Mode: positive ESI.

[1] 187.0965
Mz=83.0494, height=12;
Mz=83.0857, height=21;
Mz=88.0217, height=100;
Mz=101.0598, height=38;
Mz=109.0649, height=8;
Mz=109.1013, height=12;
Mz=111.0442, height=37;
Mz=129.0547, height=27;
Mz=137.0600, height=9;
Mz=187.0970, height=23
Ion formula C9H15O4+; adduct and structure open. RT 453 s.
Peak formulas, by exact mass: m/z 83.0494 C5H7O+; m/z 83.0857 C6H11+; m/z 101.0598 C5H9O2+ loss of C4H6O2; m/z 109.0649 C7H9O+ loss of C2H6O3; m/z 109.1013 C8H13+ loss of CH2O4; m/z 111.0442 C6H7O2+ loss of C3H8O2; m/z 129.0547 C6H9O3+ loss of C3H6O; m/z 137.0600 C8H9O2+ loss of CH6O2; m/z 187.0970 C9H15O4+ (precursor)
Ranked candidates for C9H14O4 [M+H]+: 6-oxo-6-prop-2-enoxyhexanoic acid, C=CCOC(=O)CCCCC(=O)O 0.12; 2-methyl-1,4-dioxecane-5,10-dione, CC1COC(=O)CCCCC(=O)O1 0.08; other 0.80

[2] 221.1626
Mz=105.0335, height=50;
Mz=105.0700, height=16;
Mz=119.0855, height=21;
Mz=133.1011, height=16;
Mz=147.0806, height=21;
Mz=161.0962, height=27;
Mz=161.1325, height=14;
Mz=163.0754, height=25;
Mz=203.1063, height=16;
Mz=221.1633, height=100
Ion formula C11H22N2NaO+; adduct and structure open. Another ion of the same compound would help confirm this. RT 450 s.

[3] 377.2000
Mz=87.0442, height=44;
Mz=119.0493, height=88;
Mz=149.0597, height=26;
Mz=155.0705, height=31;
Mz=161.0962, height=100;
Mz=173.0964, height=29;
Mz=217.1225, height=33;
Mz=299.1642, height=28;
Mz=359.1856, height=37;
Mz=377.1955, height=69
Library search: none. Formula candidates: C20H30N2O3P+ 0.14. By mass alone: 155.0705 C8H11O3+, 87.0442 C4H7O2+. RT 448 s.

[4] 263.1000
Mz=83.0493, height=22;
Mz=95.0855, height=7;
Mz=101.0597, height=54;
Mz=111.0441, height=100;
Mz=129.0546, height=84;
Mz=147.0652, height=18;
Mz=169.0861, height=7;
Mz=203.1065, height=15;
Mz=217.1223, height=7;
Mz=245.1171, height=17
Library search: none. No confident formula. By mass alone: 147.0652 C6H11O4+, 129.0546 C6H9O3+, 111.0441 C6H7O2+, 101.0597 C5H9O2+, 95.0855 C7H11+, 83.0493 C5H7O+. RT 446 s.

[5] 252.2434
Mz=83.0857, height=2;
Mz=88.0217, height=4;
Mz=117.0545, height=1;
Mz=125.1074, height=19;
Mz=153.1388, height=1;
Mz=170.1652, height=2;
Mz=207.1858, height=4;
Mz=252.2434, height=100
Tentatively 2,3-dicyclohexyl-1,1-dimethylguanidine, CN(C)C(=NC1CCCCC1)NC1CCCCC1 (C15H29N3, [M+H]+). Class: Organonitrogen compounds. RT 450 s.
Peak formulas, by exact mass: m/z 83.0857 C6H11+; m/z 125.1074 C7H13N2+; m/z 153.1388 C9H17N2+ loss of C6H13N; m/z 170.1652 C9H20N3+ loss of C6H10; m/z 207.1858 C13H23N2+ loss of C2H7N; m/z 252.2434 C15H30N3+ (precursor)
Ranked candidates for C15H29N3 [M+H]+: 2,3-dicyclohexyl-1,1-dimethylguanidine, CN(C)C(=NC1CCCCC1)NC1CCCCC1 0.51; other 0.49

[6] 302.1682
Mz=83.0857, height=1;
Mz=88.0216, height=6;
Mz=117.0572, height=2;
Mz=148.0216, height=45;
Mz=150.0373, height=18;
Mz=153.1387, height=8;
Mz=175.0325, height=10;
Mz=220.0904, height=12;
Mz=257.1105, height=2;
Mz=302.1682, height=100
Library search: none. Formula candidates: C17H24N3S+ 0.86. The first would be C17H23N3S as [M+H]+. If C17H24N3S+: fragments: 257.1105 C15H17N2S+, 220.0904 C11H14N3S+, 175.0325 C9H7N2S+, 153.1387 C9H17N2+, 150.0373 C8H8NS+, 148.0216 C8H6NS+, 88.0216 C3H6NS+. RT 449 s.

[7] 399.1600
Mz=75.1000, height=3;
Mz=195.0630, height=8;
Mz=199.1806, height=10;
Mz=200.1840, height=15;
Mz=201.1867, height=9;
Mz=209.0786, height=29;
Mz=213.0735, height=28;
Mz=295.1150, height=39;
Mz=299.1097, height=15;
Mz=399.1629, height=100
Best ion formula, uncertain: C17H28NaO9+. RT 450 s.
Peak formulas, by exact mass: m/z 195.0630 C8H12NaO4+; m/z 209.0786 C9H14NaO4+; m/z 213.0735 C8H14NaO5+; m/z 295.1150 C13H20NaO6+; m/z 299.1097 C12H20NaO7+; m/z 399.1629 C17H28NaO9+ (precursor)

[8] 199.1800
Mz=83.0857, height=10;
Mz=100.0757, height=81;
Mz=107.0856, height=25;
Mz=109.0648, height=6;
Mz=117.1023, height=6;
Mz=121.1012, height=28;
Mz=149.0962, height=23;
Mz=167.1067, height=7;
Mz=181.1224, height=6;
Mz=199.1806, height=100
C11H23N2O+; most likely C11H22N2O as [M+H]+. No structure assigned. RT 455 s.
Peak formulas, by exact mass: m/z 83.0857 C6H11+; m/z 100.0757 C5H10NO+ loss of C6H13N; m/z 107.0856 C8H11+ loss of C3H12N2O; m/z 109.0648 C7H9O+ loss of C4H14N2; m/z 117.1023 C5H13N2O+ loss of C6H10; m/z 121.1012 C9H13+ loss of C2H10N2O; m/z 199.1806 C11H23N2O+ (precursor)

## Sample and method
Source given for the study: environmental samples
MS platform: Q Exactive
Study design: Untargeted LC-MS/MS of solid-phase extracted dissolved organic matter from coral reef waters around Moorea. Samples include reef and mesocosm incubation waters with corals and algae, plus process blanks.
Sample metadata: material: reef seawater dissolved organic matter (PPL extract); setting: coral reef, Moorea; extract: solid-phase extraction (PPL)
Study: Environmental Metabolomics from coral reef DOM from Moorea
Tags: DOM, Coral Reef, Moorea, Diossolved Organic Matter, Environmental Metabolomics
